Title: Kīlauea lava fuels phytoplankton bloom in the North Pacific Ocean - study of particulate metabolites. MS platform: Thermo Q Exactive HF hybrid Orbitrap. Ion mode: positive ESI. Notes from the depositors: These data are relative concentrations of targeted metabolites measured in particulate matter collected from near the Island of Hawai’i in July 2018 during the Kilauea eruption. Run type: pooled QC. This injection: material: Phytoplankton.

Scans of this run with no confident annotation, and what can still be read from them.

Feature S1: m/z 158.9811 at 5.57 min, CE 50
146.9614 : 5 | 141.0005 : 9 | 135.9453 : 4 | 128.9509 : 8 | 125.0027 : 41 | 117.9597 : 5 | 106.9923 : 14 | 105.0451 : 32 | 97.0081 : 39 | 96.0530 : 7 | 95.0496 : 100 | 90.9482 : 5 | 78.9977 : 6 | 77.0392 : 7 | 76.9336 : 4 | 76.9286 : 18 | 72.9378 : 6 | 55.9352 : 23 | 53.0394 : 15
Not annotated. The spectrum may be mixed.

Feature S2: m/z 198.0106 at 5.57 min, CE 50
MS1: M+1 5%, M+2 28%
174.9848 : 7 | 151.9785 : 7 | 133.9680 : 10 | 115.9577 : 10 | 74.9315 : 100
Likely inorganic or metal-containing ion.

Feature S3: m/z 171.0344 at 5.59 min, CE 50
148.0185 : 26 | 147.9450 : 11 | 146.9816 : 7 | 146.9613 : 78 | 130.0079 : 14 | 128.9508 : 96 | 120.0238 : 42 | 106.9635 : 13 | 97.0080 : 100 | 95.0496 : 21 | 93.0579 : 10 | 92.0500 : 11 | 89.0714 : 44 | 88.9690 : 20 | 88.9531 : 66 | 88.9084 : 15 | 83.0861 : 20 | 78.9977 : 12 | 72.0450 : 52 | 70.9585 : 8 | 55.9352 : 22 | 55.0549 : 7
Unassigned. The spectrum may be mixed.

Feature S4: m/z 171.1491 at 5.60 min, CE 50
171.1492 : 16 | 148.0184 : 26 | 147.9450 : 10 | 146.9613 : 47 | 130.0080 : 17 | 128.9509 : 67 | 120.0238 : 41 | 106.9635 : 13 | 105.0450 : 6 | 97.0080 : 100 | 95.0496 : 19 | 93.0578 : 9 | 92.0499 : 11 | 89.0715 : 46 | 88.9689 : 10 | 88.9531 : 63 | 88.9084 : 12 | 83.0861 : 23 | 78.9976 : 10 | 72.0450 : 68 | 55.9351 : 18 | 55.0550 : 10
Best ion formula, uncertain: C9H19N2O+. Some main peaks are unassigned, so the spectrum may be mixed. The spectrum may be mixed.

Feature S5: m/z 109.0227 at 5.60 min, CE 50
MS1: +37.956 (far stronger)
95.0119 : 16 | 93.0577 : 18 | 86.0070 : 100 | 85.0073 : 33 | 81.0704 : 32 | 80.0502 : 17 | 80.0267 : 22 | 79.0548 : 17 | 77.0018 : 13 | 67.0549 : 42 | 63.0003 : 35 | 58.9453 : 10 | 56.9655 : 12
No annotation.

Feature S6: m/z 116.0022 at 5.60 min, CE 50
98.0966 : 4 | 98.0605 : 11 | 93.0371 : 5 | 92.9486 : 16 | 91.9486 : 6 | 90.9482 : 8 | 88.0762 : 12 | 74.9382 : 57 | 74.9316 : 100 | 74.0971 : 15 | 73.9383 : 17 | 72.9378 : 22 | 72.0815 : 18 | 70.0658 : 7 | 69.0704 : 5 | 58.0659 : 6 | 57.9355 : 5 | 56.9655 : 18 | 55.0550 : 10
Likely inorganic or metal-containing ion. The spectrum may be mixed.

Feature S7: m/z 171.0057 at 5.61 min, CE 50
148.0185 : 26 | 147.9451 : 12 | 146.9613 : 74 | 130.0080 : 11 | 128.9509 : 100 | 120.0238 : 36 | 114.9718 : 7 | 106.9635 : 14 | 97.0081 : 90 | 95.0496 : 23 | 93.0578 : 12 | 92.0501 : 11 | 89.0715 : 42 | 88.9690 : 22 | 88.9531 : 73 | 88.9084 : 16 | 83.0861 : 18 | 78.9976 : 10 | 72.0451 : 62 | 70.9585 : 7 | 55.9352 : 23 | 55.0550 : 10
Best ion formula, uncertain: C8H4NaO3+. This ion alone may not settle the call. Some main peaks are unassigned, so the spectrum may be mixed. The spectrum may be mixed.

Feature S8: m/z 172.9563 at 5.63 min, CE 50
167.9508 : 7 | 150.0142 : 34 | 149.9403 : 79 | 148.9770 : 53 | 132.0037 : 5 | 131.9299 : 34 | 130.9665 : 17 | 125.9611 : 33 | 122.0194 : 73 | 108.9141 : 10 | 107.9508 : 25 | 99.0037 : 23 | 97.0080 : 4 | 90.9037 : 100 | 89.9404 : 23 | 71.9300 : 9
Likely inorganic or metal-containing ion. The spectrum may be mixed.

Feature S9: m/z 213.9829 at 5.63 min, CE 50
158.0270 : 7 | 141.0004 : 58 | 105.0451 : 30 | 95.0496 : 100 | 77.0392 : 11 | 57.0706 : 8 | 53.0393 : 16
Unknown. The spectrum may be mixed.

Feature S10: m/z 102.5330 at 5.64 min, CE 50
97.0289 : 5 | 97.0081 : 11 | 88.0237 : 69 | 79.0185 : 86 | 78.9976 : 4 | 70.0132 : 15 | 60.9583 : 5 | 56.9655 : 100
No annotation. The spectrum may be mixed.

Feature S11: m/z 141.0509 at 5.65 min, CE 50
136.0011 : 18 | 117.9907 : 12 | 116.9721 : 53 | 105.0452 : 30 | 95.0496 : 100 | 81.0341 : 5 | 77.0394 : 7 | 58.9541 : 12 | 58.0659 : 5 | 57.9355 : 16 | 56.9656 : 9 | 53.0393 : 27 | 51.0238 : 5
Unassigned. The spectrum may be mixed.

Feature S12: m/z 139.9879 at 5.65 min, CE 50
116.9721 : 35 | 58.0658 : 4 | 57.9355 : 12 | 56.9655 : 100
Likely inorganic or metal-containing ion. The spectrum may be mixed.

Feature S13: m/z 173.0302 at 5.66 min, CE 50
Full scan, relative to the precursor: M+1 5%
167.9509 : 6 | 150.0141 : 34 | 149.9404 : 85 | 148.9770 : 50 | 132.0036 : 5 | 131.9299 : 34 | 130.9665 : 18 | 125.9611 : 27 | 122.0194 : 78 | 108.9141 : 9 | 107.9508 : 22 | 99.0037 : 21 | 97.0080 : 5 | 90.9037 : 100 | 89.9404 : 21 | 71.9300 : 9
Likely inorganic or metal-containing ion.

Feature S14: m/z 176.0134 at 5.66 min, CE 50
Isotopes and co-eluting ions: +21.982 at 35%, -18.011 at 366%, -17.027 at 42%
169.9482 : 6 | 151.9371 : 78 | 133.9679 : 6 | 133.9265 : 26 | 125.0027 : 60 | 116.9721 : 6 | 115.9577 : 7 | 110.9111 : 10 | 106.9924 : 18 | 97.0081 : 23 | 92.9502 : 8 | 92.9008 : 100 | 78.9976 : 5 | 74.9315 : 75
Likely inorganic or metal-containing ion.

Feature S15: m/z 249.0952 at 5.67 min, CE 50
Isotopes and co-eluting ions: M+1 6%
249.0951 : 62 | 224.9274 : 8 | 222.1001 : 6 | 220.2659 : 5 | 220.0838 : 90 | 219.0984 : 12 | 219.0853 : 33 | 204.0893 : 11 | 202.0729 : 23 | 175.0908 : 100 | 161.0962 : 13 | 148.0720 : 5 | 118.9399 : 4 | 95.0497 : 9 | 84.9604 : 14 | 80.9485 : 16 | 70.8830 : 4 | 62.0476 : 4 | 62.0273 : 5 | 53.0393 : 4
Neutral losses: CH2O to 219.0853.
